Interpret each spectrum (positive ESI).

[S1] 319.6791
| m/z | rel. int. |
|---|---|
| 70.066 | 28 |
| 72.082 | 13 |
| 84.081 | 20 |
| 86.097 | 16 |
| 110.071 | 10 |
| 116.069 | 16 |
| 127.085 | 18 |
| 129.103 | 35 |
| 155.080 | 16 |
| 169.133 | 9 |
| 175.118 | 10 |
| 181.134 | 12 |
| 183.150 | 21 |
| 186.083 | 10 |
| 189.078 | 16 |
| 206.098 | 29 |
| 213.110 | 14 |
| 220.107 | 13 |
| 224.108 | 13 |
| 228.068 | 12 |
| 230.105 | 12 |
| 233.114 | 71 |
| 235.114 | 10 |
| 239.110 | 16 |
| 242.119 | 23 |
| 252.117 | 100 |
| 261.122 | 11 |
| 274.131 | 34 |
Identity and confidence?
Low-mass fragments fit 110.071 C5H8N3+, 86.097 C5H12N+, 84.081 C5H10N+, 70.066 C4H8N+. Commonly read as 86.097 (leucine or isoleucine immonium), 84.081 (lysine or pipecolate immonium), 70.066 (proline immonium), though other structures fit. Observed at 180 s.

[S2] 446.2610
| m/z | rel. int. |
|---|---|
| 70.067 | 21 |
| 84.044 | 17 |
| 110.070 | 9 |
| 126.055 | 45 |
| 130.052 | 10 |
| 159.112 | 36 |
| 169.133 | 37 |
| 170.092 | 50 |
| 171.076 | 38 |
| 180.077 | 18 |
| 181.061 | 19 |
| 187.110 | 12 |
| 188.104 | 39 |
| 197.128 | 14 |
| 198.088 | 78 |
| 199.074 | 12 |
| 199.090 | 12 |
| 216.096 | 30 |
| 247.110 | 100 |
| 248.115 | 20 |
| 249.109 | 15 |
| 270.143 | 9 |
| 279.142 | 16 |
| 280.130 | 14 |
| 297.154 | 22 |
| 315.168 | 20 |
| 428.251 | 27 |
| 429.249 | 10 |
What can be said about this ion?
Candidate ion formulas, none certain: C19H36N5O7+ 0.12. Losses from the precursor: H2O to 428.251. Low-mass fragments fit 171.076 C7H11N2O3+, 170.092 C7H12N3O2+, 159.112 C7H15N2O2+, 126.055 C6H8NO2+, 84.044 C4H6NO+. Commonly read as 84.044 (glutamate or glutamine fragment), though other structures fit. Observed at 180 s.

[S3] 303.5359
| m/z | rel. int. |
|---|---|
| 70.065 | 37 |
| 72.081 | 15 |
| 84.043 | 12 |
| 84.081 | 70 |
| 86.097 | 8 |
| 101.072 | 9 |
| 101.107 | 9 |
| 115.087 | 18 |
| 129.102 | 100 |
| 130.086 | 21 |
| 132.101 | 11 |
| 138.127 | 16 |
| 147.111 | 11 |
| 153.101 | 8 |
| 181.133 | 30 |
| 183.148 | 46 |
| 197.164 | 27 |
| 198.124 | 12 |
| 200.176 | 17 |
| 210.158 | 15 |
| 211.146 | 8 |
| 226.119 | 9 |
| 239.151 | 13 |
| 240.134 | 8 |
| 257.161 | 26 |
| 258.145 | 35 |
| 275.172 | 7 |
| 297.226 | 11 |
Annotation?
Low-mass fragments fit 101.107 C5H13N2+, 86.097 C5H12N+, 84.081 C5H10N+, 72.081 C4H10N+, 70.065 C4H8N+. Commonly read as 84.081 (lysine or pipecolate immonium), 70.065 (proline immonium), though other structures fit. Observed at 181 s.

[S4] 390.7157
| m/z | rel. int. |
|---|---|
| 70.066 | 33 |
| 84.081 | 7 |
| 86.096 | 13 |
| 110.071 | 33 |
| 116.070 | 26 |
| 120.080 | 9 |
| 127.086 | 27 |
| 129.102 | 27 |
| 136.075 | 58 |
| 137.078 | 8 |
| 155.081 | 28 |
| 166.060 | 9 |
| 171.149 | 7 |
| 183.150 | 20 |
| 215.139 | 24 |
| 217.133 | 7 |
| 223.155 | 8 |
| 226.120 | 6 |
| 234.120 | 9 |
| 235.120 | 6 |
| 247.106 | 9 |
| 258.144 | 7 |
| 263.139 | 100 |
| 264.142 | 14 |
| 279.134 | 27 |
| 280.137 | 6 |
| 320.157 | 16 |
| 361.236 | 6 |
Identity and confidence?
Low-mass fragments fit 136.075 C8H10NO+, 129.102 C6H13N2O+, 116.070 C5H10NO2+, 110.071 C5H8N3+, 86.096 C5H12N+. Commonly read as 136.075 (tyrosine immonium), 110.071 (histidine immonium), though other structures fit. Observed at 189 s.

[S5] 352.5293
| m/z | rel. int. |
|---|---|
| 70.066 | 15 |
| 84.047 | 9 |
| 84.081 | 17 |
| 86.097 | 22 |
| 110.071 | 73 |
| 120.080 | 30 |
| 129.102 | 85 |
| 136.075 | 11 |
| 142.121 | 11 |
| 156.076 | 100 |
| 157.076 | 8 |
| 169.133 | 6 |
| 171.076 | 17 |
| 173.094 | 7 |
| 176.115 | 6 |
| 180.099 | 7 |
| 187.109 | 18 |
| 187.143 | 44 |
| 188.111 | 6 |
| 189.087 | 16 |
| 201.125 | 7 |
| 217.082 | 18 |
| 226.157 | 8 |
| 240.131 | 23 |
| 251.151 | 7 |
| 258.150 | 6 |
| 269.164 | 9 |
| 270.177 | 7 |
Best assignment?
Low-mass fragments fit 136.075 C8H10NO+, 129.102 C6H13N2O+, 110.071 C5H8N3+. Commonly read as 110.071 (histidine immonium), though other structures fit. Observed at 199 s.

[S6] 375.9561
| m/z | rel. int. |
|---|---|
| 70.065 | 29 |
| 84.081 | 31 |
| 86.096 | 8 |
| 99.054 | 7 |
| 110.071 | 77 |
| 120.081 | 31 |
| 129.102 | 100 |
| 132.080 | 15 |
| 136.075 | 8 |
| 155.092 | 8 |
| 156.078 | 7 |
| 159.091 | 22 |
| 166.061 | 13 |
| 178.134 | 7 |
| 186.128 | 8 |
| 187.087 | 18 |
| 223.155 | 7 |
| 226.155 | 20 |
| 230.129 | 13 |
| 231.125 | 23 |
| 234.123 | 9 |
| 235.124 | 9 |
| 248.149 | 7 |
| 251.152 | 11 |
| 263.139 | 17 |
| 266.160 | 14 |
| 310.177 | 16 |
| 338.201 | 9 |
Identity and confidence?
Low-mass fragments fit 159.091 C10H11N2+, 120.081 C8H10N+, 110.071 C5H8N3+, 84.081 C5H10N+, 70.065 C4H8N+. Commonly read as 159.091 (tryptophan immonium), 120.081 (phenylalanine immonium), 110.071 (histidine immonium), though other structures fit. Observed at 199 s.

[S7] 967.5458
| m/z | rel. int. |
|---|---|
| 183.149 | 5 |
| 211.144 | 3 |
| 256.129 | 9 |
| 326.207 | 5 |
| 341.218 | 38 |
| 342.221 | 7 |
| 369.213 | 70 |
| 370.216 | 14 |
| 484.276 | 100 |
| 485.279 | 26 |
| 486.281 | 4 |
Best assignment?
Ion C44H75N10O14+, likely [2M+H]+ of C22H37N5O7; structure open. This ion alone may not settle the call. Observed at 200 s.

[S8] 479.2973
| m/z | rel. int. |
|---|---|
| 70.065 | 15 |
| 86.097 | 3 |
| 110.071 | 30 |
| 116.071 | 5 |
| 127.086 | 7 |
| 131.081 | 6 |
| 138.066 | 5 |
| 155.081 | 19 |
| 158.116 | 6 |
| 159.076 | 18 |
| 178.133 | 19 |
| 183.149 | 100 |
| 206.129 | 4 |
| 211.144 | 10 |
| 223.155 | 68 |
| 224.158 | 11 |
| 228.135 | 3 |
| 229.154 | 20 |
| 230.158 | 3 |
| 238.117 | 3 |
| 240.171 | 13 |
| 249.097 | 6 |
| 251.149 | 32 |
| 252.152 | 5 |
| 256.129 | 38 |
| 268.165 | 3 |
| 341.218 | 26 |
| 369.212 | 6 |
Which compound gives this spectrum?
Tentative composition C23H39N6O5+. Observed at 202 s.

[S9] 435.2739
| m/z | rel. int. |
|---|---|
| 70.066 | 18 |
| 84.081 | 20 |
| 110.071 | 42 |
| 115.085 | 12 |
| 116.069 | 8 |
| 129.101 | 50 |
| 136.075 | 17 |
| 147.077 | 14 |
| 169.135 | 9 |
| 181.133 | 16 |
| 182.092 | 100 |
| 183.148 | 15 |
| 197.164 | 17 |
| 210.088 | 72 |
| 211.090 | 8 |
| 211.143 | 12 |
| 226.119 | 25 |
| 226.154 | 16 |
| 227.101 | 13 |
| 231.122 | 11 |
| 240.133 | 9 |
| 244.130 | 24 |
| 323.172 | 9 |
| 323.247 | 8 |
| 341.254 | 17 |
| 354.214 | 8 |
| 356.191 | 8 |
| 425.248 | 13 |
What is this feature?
Low-mass fragments fit 147.077 C5H11N2O3+, 110.071 C5H8N3+, 84.081 C5H10N+. Commonly read as 110.071 (histidine immonium), 84.081 (lysine or pipecolate immonium), though other structures fit. Observed at 202 s.

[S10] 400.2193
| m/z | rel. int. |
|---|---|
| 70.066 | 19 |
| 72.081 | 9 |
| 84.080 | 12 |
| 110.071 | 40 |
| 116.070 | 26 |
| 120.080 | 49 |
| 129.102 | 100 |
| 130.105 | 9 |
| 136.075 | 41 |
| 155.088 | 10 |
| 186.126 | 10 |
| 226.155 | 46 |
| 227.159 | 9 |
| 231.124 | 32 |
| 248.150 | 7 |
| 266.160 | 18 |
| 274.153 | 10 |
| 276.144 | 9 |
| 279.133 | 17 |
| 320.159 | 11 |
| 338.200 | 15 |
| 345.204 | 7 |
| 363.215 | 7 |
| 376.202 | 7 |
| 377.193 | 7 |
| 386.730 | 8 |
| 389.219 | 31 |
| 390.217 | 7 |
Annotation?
Tentative composition C17H30N5O6+. This spectrum alone may not be enough to confirm it. Observed at 206 s.

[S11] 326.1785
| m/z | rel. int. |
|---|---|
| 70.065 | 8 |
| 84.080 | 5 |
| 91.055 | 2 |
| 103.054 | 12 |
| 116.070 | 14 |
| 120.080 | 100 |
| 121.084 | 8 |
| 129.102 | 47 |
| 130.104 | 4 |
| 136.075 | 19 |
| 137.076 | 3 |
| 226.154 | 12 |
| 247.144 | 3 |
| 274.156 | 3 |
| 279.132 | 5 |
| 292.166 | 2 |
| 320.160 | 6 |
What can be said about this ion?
Low-mass fragments fit 129.102 C6H13N2O+, 120.080 C8H10N+, 116.070 C5H10NO2+, 103.054 C8H7+, 70.065 C4H8N+. Commonly read as 120.080 (phenylalanine immonium), though other structures fit. Observed at 208 s.

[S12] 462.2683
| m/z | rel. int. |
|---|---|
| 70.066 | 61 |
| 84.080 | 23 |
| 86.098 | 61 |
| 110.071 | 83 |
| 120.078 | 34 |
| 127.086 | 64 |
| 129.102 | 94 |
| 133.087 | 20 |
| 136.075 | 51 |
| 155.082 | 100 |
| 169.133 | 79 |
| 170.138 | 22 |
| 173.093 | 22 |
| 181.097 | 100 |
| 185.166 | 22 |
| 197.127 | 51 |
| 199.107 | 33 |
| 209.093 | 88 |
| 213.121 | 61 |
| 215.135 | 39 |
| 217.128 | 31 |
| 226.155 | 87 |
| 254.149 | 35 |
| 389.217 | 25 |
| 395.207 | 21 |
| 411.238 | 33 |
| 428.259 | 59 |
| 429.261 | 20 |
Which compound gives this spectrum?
Low-mass fragments fit 169.133 C9H17N2O+, 155.082 C7H11N2O2+, 136.075 C8H10NO+, 129.102 C6H13N2O+, 110.071 C5H8N3+. Commonly read as 136.075 (tyrosine immonium), 110.071 (histidine immonium), though other structures fit. Observed at 209 s.

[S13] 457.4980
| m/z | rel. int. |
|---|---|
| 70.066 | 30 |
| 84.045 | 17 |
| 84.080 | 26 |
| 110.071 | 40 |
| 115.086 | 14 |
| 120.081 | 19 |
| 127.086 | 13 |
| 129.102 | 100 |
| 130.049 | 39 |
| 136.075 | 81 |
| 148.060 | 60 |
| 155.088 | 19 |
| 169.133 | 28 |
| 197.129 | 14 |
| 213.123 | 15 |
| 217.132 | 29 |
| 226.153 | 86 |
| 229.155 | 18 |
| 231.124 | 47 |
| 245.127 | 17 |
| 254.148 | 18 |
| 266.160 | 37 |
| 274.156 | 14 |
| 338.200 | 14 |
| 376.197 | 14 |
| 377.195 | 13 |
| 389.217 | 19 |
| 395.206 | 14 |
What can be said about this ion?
Low-mass fragments fit 130.049 C5H8NO3+, 129.102 C6H13N2O+, 120.081 C8H10N+, 110.071 C5H8N3+, 84.080 C5H10N+. Commonly read as 120.081 (phenylalanine immonium), 110.071 (histidine immonium), 84.080 (lysine or pipecolate immonium), though other structures fit. Observed at 210 s.

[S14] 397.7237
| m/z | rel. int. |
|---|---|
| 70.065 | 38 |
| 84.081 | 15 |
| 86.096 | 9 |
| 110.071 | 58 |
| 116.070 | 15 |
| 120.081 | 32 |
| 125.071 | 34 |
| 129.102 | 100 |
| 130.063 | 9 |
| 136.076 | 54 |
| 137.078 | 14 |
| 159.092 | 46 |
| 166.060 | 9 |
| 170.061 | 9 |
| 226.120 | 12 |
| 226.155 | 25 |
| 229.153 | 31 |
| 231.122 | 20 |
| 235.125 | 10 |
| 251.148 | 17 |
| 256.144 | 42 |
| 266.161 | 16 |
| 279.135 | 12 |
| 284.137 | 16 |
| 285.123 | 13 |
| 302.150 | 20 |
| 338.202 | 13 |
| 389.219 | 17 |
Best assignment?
Low-mass fragments fit 136.076 C8H10NO+, 129.102 C6H13N2O+, 125.071 C6H9N2O+, 110.071 C5H8N3+, 70.065 C4H8N+. Commonly read as 136.076 (tyrosine immonium), 110.071 (histidine immonium), 70.065 (proline immonium), though other structures fit. Observed at 210 s.

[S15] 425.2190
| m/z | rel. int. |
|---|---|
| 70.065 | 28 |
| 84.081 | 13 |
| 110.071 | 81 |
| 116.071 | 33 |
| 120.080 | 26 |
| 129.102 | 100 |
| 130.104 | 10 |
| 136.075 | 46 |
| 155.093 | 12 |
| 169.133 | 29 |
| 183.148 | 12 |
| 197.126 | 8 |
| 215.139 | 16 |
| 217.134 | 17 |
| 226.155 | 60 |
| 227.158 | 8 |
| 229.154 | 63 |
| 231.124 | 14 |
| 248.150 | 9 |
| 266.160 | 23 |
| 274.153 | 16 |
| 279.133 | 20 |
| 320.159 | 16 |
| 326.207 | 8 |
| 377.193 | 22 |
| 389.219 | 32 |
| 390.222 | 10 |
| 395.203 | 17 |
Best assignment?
Low-mass fragments fit 136.075 C8H10NO+, 129.102 C6H13N2O+, 116.071 C5H10NO2+, 110.071 C5H8N3+, 70.065 C4H8N+. Commonly read as 136.075 (tyrosine immonium), 110.071 (histidine immonium), 70.065 (proline immonium), though other structures fit. Observed at 211 s.

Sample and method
Source given for the study: food metagenome
Acquired on: maXis
Study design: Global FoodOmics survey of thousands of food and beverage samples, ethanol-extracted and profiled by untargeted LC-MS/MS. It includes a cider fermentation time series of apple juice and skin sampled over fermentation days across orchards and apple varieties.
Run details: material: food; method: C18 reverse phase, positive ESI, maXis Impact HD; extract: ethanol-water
Project: GFOP - Food - Plate1-26;28
Accession: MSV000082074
